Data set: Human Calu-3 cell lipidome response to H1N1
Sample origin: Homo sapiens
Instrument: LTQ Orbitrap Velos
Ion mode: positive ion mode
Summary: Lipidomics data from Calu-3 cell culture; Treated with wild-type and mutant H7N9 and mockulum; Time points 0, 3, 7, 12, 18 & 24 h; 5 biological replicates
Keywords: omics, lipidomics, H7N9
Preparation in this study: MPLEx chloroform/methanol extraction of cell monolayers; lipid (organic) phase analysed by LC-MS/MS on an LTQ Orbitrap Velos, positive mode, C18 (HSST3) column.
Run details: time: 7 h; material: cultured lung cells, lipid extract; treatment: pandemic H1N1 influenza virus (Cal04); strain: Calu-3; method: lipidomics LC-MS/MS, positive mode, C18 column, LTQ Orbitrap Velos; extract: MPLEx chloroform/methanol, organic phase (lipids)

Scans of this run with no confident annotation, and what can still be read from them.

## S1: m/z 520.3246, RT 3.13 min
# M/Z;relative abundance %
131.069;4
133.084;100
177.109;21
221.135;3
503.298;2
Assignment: No confident formula. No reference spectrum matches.

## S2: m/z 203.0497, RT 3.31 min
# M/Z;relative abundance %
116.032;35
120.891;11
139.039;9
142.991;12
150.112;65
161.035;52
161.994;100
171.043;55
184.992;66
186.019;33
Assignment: Low-mass fragments fit 139.039 C7H7O3+. No confident formula. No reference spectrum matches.

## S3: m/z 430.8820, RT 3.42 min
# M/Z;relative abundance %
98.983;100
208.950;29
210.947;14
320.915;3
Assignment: Reads as inorganic or metal-containing ion.

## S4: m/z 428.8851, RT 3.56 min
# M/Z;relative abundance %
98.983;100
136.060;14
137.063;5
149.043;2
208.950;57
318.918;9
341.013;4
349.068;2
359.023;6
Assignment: Reads as inorganic or metal-containing ion.

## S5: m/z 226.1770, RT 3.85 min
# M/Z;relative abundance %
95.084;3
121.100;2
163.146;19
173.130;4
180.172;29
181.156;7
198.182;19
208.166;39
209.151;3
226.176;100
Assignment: Neutral losses: H2O to 208.166, CO to 198.182, CH3NO to 181.156, CH2O2 to 180.172. No confident formula. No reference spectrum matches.

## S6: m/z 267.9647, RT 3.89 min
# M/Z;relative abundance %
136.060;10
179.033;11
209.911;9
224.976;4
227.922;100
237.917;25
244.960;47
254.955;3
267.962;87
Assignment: Reads as inorganic or metal-containing ion.

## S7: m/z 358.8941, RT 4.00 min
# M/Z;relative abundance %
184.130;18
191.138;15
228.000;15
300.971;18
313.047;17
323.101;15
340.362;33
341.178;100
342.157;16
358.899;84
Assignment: Reads as inorganic or metal-containing ion. This scan alone may not settle the call.

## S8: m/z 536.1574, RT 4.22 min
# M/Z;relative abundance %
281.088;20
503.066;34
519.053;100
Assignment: Reads as siloxane background ion. This scan alone may not settle the call.

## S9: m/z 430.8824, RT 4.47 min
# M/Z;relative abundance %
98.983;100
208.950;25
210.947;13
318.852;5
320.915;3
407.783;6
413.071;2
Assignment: Reads as inorganic or metal-containing ion.

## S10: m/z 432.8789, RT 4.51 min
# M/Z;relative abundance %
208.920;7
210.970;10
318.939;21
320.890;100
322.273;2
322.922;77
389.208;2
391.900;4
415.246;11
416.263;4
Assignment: Reads as inorganic or metal-containing ion.

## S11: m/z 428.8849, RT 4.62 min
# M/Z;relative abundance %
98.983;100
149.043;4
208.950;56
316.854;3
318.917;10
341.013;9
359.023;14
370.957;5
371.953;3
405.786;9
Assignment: Reads as inorganic or metal-containing ion.

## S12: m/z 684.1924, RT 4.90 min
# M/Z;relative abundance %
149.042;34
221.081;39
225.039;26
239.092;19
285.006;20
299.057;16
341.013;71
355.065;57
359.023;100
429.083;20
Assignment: Reads as siloxane background ion.

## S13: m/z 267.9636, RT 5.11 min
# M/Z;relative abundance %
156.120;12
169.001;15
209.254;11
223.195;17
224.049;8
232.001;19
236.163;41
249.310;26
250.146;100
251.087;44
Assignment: Reads as inorganic or metal-containing ion. This scan alone may not settle the call.

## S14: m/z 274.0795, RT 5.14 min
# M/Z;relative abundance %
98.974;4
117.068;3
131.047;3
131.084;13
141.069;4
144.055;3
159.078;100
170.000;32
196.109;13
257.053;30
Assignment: Neutral losses: NH3 to 257.053. Tentative formulas, best first: C11H13N3NaO4+ 0.21. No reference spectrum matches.

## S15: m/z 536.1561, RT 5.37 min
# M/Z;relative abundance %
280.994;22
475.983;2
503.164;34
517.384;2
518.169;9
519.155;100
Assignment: Reads as siloxane background ion. This scan alone may not settle the call.

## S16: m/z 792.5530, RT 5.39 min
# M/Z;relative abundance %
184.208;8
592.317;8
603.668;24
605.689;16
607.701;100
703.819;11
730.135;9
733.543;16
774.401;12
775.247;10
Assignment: Tentative composition C45H79NO8P+. Some main peaks are unassigned, so the spectrum may be mixed.

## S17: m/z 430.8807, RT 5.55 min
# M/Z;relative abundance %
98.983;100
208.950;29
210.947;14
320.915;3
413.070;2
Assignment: Reads as inorganic or metal-containing ion.

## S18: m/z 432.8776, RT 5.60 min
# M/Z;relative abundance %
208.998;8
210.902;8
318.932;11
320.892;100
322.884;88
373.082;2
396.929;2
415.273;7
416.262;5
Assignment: Reads as inorganic or metal-containing ion.

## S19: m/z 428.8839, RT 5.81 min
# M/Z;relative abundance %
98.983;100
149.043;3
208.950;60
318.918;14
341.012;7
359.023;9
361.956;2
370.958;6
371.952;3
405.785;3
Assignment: Reads as inorganic or metal-containing ion.

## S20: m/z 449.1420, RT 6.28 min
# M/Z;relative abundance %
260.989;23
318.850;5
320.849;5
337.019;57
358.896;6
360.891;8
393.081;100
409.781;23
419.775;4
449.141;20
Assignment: Neutral losses: C4H8 to 393.081. Tentative formulas, best first: C22H25O10+ 0.27. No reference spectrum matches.

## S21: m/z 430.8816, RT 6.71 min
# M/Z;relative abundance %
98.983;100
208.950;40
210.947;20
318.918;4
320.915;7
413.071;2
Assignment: Reads as inorganic or metal-containing ion.

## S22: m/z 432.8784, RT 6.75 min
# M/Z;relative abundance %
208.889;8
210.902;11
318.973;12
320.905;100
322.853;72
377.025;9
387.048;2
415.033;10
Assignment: Reads as inorganic or metal-containing ion. This scan alone may not settle the call.

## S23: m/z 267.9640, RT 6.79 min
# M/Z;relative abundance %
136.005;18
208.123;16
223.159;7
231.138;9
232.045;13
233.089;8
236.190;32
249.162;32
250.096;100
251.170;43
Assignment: Reads as inorganic or metal-containing ion. This scan alone may not settle the call.

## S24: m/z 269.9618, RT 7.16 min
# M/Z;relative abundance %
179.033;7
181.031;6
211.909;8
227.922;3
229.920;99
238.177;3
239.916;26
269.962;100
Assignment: Reads as inorganic or metal-containing ion.

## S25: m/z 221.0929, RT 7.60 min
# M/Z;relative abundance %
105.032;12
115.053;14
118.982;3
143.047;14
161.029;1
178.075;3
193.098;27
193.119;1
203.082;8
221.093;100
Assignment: Neutral losses: H2O to 203.082, CO to 193.098. No confident formula. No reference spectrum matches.

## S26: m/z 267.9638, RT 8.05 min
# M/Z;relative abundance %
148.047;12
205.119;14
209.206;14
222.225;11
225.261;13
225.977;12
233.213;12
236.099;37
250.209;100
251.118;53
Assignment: Reads as inorganic or metal-containing ion. This scan alone may not settle the call.

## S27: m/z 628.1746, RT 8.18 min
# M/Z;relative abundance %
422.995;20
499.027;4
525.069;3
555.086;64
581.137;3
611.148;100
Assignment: Neutral losses: NH3 to 611.148. Tentative formulas, best first: C25H36NNaO14P+ 0.78; C29H30N3O13+ 0.20. If right, neutral C25H36NO14P, [M+Na]+. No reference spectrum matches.

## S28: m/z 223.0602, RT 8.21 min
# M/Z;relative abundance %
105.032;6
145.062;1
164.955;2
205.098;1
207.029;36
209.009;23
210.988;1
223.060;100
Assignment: Reads as siloxane background ion. This scan alone may not settle the call.

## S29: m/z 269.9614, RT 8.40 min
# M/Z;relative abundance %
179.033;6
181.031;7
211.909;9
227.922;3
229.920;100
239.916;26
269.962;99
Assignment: Reads as inorganic or metal-containing ion.

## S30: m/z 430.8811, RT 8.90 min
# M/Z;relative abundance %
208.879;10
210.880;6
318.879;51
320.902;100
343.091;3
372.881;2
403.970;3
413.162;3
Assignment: Reads as inorganic or metal-containing ion.

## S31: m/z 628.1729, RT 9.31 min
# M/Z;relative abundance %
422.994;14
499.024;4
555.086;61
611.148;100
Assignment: Neutral losses: NH3 to 611.148. No confident formula. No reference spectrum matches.

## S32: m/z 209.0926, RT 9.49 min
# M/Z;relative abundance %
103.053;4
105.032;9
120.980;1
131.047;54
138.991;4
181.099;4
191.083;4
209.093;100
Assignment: Tentative composition C10H13N2O3+. This spectrum alone may not be enough to confirm it.

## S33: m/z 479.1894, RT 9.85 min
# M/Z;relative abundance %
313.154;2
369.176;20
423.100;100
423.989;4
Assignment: Tentative composition C22H32NaO10+. Some main peaks are unassigned, so the spectrum may be mixed.

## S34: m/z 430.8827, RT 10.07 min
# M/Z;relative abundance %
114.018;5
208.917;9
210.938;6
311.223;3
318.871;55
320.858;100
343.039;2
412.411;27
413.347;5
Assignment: Reads as inorganic or metal-containing ion. This scan alone may not settle the call.
